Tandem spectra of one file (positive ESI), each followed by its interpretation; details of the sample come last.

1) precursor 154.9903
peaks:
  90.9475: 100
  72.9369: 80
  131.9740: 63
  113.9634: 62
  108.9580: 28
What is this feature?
Likely inorganic or metal-containing ion. Estimated probability 0.80. Retention time: 892 s.

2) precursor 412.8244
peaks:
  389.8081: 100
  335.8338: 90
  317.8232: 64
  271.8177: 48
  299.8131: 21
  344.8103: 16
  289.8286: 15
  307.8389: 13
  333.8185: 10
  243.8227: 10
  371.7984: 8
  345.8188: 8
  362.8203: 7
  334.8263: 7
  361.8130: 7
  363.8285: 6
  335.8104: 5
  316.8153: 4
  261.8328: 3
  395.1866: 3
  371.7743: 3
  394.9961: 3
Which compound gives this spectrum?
Likely inorganic or metal-containing ion. Estimated probability 0.80. Retention time: 892 s.

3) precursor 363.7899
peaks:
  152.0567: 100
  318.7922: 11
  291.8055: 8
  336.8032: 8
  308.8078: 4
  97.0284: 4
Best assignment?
Likely inorganic or metal-containing ion. Estimated probability 0.80. Retention time: 893 s.

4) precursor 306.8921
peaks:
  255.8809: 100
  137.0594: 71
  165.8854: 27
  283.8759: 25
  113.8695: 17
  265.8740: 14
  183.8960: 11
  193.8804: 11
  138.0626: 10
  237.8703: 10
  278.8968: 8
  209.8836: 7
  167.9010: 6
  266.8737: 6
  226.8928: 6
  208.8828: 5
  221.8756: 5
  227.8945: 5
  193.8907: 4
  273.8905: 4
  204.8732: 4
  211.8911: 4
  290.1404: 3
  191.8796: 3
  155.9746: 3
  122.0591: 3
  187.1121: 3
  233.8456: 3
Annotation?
Likely inorganic or metal-containing ion. Estimated probability 0.80. Retention time: 894 s.

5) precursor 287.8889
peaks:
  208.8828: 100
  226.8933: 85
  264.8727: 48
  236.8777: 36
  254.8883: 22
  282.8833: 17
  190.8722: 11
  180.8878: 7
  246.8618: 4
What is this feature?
Likely inorganic or metal-containing ion. Estimated probability 0.80. Retention time: 895 s.

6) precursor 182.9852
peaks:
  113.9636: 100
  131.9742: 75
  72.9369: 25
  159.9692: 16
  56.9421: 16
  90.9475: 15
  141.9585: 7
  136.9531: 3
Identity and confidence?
Likely inorganic or metal-containing ion. Estimated probability 0.80. Retention time: 895 s.

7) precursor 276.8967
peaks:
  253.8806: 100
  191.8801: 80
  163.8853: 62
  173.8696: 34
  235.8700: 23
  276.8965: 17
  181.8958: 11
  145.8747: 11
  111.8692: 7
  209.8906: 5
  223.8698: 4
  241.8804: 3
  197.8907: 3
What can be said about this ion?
Likely inorganic or metal-containing ion. Estimated probability 0.80. Retention time: 896 s.

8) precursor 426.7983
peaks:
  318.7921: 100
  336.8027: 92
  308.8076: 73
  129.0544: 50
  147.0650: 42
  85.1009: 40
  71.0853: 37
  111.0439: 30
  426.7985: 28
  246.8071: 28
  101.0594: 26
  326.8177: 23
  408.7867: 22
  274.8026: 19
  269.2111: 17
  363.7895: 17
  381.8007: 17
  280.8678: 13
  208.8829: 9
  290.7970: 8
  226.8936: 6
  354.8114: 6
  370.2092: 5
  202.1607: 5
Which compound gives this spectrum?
Likely inorganic or metal-containing ion. Estimated probability 0.80. Retention time: 896 s.

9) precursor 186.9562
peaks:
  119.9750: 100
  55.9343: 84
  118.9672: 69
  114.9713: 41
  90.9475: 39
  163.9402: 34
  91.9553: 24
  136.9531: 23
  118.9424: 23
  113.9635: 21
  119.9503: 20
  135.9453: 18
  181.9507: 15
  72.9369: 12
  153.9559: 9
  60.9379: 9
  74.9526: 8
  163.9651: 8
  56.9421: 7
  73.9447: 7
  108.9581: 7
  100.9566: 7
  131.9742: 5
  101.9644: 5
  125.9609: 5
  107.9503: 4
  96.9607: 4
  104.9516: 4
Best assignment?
Likely inorganic or metal-containing ion. Estimated probability 0.80. Retention time: 897 s.

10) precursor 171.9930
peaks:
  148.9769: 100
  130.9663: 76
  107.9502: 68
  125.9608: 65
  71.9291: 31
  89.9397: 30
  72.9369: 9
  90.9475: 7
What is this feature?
Likely inorganic or metal-containing ion. Estimated probability 0.80. Retention time: 897 s.

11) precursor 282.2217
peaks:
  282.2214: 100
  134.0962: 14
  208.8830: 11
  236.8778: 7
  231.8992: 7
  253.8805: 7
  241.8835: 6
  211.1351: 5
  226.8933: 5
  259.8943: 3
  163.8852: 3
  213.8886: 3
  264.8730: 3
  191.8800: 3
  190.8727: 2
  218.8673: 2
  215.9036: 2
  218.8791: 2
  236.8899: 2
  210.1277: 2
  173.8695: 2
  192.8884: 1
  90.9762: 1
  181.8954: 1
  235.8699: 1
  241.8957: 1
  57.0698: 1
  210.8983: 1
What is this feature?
Best ion formula, uncertain: C20H28N+. Retention time: 898 s.

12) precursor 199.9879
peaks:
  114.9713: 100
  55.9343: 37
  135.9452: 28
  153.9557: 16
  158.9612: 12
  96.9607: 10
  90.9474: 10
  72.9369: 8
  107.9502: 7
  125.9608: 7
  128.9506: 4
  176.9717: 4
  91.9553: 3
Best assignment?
Likely inorganic or metal-containing ion. Estimated probability 0.80. Retention time: 899 s.

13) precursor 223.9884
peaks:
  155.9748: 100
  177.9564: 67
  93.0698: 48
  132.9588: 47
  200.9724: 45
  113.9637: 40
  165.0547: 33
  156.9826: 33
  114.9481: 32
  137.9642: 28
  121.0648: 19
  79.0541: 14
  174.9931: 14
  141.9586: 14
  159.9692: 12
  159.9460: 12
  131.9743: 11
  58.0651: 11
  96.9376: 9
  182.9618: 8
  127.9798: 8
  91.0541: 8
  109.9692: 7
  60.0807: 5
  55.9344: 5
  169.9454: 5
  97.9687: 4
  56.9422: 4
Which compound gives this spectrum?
Likely inorganic or metal-containing ion. Estimated probability 0.80. Retention time: 904 s.

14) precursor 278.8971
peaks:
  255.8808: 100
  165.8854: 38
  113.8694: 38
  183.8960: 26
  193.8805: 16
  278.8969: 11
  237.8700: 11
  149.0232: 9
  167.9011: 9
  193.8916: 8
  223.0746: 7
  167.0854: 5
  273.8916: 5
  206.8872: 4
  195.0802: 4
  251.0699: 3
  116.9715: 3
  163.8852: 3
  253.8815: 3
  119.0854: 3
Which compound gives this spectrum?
Likely inorganic or metal-containing ion. Estimated probability 0.80. Retention time: 906 s.

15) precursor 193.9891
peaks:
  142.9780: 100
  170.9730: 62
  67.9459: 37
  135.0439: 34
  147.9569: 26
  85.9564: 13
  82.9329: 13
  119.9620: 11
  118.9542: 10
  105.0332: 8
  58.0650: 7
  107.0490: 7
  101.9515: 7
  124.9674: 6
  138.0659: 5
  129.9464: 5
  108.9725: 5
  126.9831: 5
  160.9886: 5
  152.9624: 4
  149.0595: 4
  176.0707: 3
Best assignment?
No annotation. Retention time: 906 s.

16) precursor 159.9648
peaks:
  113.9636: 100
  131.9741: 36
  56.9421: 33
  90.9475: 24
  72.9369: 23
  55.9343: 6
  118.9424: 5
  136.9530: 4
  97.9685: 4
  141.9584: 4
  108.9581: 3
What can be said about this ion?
Likely inorganic or metal-containing ion. Estimated probability 0.80. Retention time: 909 s.

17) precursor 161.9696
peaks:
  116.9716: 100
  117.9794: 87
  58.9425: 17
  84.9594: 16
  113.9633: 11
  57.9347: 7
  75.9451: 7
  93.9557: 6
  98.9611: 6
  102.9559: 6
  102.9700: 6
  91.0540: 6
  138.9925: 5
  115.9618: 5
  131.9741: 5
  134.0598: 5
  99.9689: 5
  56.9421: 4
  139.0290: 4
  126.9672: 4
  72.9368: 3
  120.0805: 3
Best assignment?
Likely inorganic or metal-containing ion. Estimated probability 0.80. Retention time: 910 s.

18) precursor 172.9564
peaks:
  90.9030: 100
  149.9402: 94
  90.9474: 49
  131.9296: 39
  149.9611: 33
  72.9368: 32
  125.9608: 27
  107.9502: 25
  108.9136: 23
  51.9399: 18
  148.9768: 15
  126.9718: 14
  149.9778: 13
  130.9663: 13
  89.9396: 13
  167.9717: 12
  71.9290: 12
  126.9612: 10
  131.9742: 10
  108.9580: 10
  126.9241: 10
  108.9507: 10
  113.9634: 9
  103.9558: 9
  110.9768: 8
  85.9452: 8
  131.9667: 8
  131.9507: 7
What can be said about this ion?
Likely inorganic or metal-containing ion. Estimated probability 0.80. Retention time: 910 s.

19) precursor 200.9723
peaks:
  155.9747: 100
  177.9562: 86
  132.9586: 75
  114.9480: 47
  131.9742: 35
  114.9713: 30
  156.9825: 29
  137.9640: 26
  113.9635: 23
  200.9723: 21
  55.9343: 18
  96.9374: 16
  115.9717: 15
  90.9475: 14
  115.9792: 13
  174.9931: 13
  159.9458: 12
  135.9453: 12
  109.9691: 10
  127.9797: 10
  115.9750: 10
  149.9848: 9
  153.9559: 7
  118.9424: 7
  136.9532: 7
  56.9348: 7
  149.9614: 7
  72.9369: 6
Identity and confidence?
Likely inorganic or metal-containing ion. Estimated probability 0.80. Retention time: 910 s.

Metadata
MS platform: Orbitrap Fusion Lumos
Study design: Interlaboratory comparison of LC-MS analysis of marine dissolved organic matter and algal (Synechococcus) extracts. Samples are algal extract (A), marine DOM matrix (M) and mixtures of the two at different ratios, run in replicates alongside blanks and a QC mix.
Sample metadata: method: positive mode, MS2, Orbitrap Fusion Lumos; run type: pooled QC
Dataset: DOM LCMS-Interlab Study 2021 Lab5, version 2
